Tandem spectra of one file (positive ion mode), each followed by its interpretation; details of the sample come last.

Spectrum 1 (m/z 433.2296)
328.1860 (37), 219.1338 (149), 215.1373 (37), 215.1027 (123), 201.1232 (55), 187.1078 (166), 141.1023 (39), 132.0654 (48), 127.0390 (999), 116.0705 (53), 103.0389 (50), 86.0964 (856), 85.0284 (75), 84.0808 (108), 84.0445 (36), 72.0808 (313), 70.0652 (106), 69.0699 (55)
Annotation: Likely formula C18H32N4O8 ([M+H]+, ion C18H33N4O8+). RT = 202 s.
Peaks: 219.1338 = C9H19N2O4+ | 215.1027 = C9H15N2O4+ | 201.1232 = C9H17N2O3+ | 187.1078 = C8H15N2O3+ | 132.0654 = C5H10NO3+ | 127.0390 = C6H7O3+ | 116.0705 = C5H10NO2+ | 103.0389 = C4H7O3+ | 86.0964 = C5H12N+ | 85.0284 = C4H5O2+ | 84.0808 = C5H10N+ | 72.0808 = C4H10N+ | 70.0652 = C4H8N+ | 69.0699 = C5H9+
Ranked candidates for C18H32N4O8 [M+H]+: Asp-Leu-Val-Ser, CC(C)CC(NC(=O)C(N)CC(=O)O)C(=O)NC(C(=O)NC(CO)C(=O)O)C(C)C 0.08 | CCC(C)C(NC(=O)C(CC(=O)O)NC(=O)C(N)C(C)C)C(=O)NC(CO)C(=O)O (in silico) 0.03 | none of these 0.89

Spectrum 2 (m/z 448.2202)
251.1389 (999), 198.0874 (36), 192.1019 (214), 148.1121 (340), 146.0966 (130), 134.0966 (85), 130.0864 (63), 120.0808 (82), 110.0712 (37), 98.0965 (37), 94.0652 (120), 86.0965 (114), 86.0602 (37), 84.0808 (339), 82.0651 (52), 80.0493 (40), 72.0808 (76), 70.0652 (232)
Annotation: Low-mass fragments fit 148.1121 C10H14N+, 146.0966 C10H12N+, 134.0966 C9H12N+, 130.0864 C6H12NO2+, 120.0808 C8H10N+, 94.0652 C6H8N+, 86.0965 C5H12N+, 84.0808 C5H10N+, 82.0651 C5H8N+, 72.0808 C4H10N+, 70.0652 C4H8N+. Commonly read as 84.0808 (lysine or pipecolate immonium), 70.0652 (proline immonium), though other structures fit. Formula: undetermined. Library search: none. RT = 203 s

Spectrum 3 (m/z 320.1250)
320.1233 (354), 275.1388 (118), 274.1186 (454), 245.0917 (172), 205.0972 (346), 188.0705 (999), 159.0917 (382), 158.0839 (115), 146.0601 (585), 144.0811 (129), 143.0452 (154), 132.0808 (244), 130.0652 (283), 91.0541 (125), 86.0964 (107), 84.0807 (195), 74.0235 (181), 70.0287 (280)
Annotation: Tentatively NC(CC(=O)NC(Cc1c[nH]c2ccccc12)C(=O)O)C(=O)O or a related isomer (C15H17N3O5, [M+H]+). Likely class: Carboxylic acids and derivatives. RT = 203 s.
Peaks: 320.1233 = precursor | 274.1186 = C14H16N3O3+ (loss of CH2O2) | 245.0917 = C13H13N2O3+ (loss of C2H5NO2) | 205.0972 = C11H13N2O2+ | 188.0705 = C11H10NO2+ | 159.0917 = C10H11N2+ | 158.0839 = C10H10N2+• | 146.0601 = C9H8NO+ | 144.0811 = C10H10N+ | 143.0452 = C5H7N2O3+ | 132.0808 = C9H10N+ | 130.0652 = C9H8N+ | 91.0541 = C7H7+ | 86.0964 = C5H12N+ | 84.0807 = C5H10N+ | 74.0235 = C2H4NO2+ | 70.0287 = C3H4NO+
Ranked candidates for C15H17N3O5 [M+H]+: NC(CC(=O)NC(Cc1c[nH]c2ccccc12)C(=O)O)C(=O)O 0.40 | aspartyltryptophan, NC(CC(=O)O)C(=O)NC(Cc1c[nH]c2ccccc12)C(=O)O 0.21 | none of these 0.39

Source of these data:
Organism: Mus musculus
MS platform: Q Exactive
Strain: C57BL/6J
Method: Q Exactive
Material: feces
Dataset: Hyperglycemic Gut Antibiotic Resilience
Accession: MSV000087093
